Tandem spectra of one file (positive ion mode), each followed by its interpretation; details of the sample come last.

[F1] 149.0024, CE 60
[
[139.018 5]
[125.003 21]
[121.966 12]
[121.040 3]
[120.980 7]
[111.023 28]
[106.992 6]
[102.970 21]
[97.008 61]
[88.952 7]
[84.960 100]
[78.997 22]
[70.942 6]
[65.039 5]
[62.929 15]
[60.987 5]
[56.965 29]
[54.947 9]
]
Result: Reads as calcium adduct ion (CaC5H5N2O+). A better scan would help confirm this. Confidence 0.69. The spectrum may be mixed. Elutes at 0.4 min.

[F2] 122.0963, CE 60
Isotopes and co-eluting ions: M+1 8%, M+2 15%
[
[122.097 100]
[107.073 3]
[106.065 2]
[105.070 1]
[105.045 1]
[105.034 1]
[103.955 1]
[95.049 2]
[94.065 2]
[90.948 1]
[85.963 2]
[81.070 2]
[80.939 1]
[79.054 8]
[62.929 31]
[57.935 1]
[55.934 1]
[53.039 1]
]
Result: Ion C8H12N+, likely [M+H]+ of C8H11N; structure open. Elutes at 0.4 min.

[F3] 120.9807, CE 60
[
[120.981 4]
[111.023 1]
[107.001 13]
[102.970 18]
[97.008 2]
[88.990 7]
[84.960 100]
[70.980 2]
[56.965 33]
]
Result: Reads as inorganic or metal-containing ion. Confidence 0.80. The spectrum may be mixed. Elutes at 0.4 min.

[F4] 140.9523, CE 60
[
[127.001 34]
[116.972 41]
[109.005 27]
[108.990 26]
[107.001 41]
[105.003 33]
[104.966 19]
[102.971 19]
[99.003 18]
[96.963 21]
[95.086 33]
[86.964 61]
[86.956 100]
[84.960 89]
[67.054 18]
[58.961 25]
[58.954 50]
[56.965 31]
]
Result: Precursor loses CO2 to 96.963. No formula scored well. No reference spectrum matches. Elutes at 0.4 min.

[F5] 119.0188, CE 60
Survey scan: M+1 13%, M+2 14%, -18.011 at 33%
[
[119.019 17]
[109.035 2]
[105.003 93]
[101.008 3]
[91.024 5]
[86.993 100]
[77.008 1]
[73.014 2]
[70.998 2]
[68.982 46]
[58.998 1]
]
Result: Reads as magnesium adduct ion (MgC2H7O4+). Confidence 0.95. Elutes at 0.4 min.

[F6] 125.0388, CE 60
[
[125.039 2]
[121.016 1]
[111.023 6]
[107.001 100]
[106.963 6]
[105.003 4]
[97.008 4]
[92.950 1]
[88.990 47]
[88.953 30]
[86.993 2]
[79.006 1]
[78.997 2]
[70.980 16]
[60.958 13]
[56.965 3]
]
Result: Reads as aluminium adduct ion (AlC2H10O4+). A better scan would help confirm this. Confidence 0.84. The spectrum may be mixed. Elutes at 0.4 min.

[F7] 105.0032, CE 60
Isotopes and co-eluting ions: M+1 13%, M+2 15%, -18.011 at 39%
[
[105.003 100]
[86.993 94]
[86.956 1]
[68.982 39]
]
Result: Reads as magnesium adduct ion (MgCH5O4+). Confidence 0.92. Elutes at 0.4 min.

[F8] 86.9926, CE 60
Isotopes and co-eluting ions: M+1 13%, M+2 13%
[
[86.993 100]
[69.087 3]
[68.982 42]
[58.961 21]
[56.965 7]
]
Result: Reads as inorganic or metal-containing ion. Confidence 0.80. Elutes at 0.4 min.

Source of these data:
Source: Cormus domestica
Instrument: Thermo Q Exactive Orbitrap
Material: fruit
Time: T1 (harvest ripening stage 1)
Method: positive mode, data-dependent top5 MS2
Extract: ethanol:water 4:1
Sample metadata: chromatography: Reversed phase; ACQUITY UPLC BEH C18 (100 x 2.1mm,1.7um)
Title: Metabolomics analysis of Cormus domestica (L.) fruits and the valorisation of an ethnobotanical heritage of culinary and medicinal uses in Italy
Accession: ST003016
